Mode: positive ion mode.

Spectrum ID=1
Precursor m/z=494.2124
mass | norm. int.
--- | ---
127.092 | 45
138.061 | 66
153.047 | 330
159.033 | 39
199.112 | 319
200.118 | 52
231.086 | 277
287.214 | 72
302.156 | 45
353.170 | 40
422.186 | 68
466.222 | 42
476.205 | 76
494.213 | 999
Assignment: Mass differences fit H2O to 476.205. Formula candidates: C27H32N3O4S+ (score 0.21, explains 85%). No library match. RT = 1.0 min

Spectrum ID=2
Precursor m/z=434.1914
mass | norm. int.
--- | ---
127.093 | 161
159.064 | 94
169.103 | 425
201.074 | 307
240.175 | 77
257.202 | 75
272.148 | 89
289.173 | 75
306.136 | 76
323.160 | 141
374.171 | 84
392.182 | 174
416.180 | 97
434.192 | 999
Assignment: Ion C17H32N5O4S2+, likely [M+H]+ of C17H31N5O4S2; structure open. This scan alone may not settle the call. Confidence 0.80. RT = 1.0 min.
Peak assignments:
169.103 = C13H13+
201.074 = C13H13S+
289.173 = C12H25N4O2S+
323.160 = C12H27N4O2S2+
374.171 = C15H28N5O2S2+ (loss of C2H4O2)
392.182 = C15H30N5O3S2+ (loss of C2H2O)
416.180 = C17H30N5O3S2+ (loss of H2O)
434.192 = C17H32N5O4S2+ (precursor)

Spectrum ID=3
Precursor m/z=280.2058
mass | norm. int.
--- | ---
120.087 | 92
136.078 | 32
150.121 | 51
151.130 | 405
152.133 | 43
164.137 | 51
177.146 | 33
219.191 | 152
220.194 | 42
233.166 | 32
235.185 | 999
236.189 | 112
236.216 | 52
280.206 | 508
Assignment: Tentative composition C15H26N3O2+. This scan alone may not settle the call. Some main peaks are unassigned, so the spectrum may be mixed. RT = 1.0 min

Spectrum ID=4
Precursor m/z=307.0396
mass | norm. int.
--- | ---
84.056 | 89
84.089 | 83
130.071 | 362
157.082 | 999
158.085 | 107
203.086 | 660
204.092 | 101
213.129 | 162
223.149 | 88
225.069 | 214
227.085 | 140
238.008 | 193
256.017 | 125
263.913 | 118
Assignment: Tentative composition C11H12N2NaO5S+. This ion alone may not settle the call. Some main peaks are unassigned, so the spectrum may be mixed. RT = 1.2 min

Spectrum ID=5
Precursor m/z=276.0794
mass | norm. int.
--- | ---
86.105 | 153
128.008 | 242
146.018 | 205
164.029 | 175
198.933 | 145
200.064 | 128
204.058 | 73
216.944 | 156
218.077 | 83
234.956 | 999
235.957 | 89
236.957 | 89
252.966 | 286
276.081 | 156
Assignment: Likely inorganic or metal-containing ion. Confidence 0.80. RT = 1.3 min

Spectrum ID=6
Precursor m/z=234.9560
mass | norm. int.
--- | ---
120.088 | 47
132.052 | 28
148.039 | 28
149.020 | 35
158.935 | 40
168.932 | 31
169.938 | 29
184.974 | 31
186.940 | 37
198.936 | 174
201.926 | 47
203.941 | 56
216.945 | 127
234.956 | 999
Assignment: Likely inorganic or metal-containing ion. Confidence 0.80. RT = 1.4 min

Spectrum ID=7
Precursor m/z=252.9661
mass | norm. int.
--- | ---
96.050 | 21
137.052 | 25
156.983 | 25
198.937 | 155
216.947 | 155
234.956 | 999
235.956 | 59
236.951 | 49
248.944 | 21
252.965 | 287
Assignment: Likely inorganic or metal-containing ion. Confidence 0.80. RT = 1.4 min

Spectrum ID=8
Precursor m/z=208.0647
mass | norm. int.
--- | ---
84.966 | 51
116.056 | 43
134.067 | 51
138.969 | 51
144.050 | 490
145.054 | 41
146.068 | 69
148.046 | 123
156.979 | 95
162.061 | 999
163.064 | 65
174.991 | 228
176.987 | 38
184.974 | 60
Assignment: Likely calcium adduct ion: CaC7H15NO2Na+. Confidence 0.70. RT = 1.5 min

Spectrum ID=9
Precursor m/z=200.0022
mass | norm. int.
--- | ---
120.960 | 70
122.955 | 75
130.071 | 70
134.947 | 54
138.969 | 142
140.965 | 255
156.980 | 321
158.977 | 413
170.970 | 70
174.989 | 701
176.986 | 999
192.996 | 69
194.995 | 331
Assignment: Likely inorganic or metal-containing ion. Confidence 0.80. RT = 1.5 min

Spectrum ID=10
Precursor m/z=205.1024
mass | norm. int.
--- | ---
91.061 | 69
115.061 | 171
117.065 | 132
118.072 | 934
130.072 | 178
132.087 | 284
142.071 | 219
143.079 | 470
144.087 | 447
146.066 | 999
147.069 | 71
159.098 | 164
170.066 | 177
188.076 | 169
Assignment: Mass differences fit NH3 to 188.076, H2O + NH3 to 170.066, CH2O2 to 159.098. Formula: undetermined. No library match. RT = 1.7 min

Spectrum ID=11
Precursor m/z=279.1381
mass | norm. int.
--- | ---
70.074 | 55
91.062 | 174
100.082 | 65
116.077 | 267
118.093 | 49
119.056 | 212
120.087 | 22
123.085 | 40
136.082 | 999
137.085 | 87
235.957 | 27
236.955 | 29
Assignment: Tentative composition C14H19N2O4+. This scan alone may not settle the call. Some main peaks are unassigned, so the spectrum may be mixed. RT = 1.9 min

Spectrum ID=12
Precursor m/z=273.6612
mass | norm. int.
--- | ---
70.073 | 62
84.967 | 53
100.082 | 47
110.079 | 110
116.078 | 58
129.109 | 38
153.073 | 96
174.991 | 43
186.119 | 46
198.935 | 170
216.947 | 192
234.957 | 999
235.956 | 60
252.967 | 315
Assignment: Likely inorganic or metal-containing ion. Confidence 0.80. RT = 1.9 min

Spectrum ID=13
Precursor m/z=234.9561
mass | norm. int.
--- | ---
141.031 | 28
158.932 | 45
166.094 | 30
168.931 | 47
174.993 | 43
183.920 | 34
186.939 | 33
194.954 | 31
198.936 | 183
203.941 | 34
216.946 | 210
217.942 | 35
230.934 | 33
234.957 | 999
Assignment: Likely inorganic or metal-containing ion. This scan alone may not settle the call. Confidence 0.73. RT = 2.0 min

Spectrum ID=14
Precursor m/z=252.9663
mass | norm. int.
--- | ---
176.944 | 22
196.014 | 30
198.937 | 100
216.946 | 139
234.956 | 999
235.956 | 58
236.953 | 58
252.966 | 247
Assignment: Likely inorganic or metal-containing ion. Confidence 0.80. RT = 2.0 min

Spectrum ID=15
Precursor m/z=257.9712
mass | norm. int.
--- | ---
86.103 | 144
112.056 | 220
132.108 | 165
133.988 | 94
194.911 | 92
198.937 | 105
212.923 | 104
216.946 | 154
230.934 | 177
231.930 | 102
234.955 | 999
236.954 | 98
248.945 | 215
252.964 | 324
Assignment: Likely inorganic or metal-containing ion. Confidence 0.80. RT = 2.0 min

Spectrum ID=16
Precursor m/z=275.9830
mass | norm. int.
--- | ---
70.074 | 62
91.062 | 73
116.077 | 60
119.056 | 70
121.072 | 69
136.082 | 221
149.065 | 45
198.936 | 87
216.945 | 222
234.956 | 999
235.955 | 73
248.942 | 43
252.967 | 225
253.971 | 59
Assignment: Likely inorganic or metal-containing ion. Confidence 0.80. RT = 2.1 min

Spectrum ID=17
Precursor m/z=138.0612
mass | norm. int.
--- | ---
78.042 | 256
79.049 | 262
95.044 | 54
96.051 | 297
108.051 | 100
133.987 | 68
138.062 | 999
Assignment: Mass differences fit CH2O to 108.051, C2H2O to 96.051. Formula: undetermined. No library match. RT = 2.2 min

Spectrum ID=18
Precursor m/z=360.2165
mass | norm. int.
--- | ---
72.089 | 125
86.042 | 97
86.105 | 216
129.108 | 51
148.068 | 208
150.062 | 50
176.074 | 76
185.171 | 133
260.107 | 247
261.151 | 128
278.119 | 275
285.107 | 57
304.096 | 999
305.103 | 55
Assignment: Composition C16H30N3O6+; not identified further. This scan alone may not settle the call. Some main peaks are unassigned, so the spectrum may be mixed. RT = 2.2 min

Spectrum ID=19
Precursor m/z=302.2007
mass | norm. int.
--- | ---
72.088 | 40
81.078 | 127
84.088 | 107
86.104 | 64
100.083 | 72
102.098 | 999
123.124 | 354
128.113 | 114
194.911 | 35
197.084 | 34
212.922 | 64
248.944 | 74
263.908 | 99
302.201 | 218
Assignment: Tentative composition C15H28NO5+. This scan alone may not settle the call. Some main peaks are unassigned, so the spectrum may be mixed. RT = 2.3 min

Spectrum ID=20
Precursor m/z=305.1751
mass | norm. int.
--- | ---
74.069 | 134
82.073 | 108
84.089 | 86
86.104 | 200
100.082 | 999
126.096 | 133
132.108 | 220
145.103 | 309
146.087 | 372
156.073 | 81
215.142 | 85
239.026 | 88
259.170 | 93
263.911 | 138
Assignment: Tentative composition C13H25N2O6+. This scan alone may not settle the call. Some main peaks are unassigned, so the spectrum may be mixed. RT = 2.4 min

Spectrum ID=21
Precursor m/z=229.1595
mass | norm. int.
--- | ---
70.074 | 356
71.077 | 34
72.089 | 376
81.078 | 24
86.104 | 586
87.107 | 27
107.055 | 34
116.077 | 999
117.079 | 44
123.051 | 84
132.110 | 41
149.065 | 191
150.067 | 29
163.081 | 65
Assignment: Tentative composition C16H21O+. May be an in-source fragment. Some main peaks are unassigned, so the spectrum may be mixed. RT = 2.4 min

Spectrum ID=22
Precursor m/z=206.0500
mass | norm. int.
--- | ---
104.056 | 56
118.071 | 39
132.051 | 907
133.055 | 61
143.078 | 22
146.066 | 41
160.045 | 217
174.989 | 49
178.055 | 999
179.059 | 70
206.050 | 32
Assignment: Mass differences fit CO to 178.055, CH2O2 to 160.045, C2H2O3 to 132.051. Formula: undetermined. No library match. RT = 2.4 min

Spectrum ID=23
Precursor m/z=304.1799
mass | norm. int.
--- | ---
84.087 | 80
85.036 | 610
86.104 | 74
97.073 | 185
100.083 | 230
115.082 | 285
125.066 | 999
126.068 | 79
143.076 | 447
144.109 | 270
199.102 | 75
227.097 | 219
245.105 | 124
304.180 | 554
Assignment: Composition C14H26NO6+; not identified further. Some main peaks are unassigned, so the spectrum may be mixed. RT = 2.4 min

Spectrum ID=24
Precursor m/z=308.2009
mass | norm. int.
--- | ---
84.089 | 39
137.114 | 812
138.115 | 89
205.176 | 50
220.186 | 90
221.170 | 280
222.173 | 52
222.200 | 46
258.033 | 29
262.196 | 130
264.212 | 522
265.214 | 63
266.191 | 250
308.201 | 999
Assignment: Tentative composition C16H26N3O3+. This scan alone may not settle the call. RT = 2.5 min

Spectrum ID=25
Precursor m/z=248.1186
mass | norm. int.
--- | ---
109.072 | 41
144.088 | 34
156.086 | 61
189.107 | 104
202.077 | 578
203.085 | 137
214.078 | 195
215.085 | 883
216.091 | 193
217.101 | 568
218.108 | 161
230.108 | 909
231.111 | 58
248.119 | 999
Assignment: Mass differences fit H2O to 230.108, CH2O to 218.108, C2H6O to 202.077. Formula: undetermined. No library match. RT = 2.5 min

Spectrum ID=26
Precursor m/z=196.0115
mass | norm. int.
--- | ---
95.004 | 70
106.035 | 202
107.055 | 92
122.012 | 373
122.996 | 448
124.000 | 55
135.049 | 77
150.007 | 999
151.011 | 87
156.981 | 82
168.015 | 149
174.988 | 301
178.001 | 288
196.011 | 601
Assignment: Mass differences fit H2O to 178.001, CO to 168.015, C2H2O3 to 122.012. Formula candidates: C3H7N3O5P+ (score 0.23, explains 42%). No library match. RT = 2.6 min

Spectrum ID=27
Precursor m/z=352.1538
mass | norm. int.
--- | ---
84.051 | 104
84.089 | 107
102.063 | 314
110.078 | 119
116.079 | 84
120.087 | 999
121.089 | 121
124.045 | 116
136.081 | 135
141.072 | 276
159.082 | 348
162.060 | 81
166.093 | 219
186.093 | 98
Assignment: Ion C16H22N3O6+, likely [M+H]+ of C16H21N3O6; structure open. RT = 2.6 min

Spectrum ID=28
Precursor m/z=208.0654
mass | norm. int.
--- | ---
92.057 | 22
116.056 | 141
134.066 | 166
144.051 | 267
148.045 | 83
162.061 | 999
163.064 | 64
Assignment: Mass differences fit CH2O2 to 162.061, CH2O2 + H2O to 144.051. Formula: undetermined. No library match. RT = 2.7 min

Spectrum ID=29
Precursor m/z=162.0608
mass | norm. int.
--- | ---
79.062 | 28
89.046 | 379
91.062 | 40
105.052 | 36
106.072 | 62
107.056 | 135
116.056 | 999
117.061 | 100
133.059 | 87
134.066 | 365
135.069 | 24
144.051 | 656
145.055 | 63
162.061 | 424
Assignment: Tentative composition C6H12NO2S+. This scan alone may not settle the call. RT = 2.7 min

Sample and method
Species: Mus musculus
Mass spectrometer: impact
Latitude and longitude as deposited: 32.84 N, 117.26 W
Time: day 14 post-infection
Infection phase: post
Extract: 50% methanol
Material: feces
Health: Chagas disease (infected)
Method: LC-MS C18 positive ESI, maXis Impact
Treatment: Trypanosoma cruzi infection (CL+Luc)
Repository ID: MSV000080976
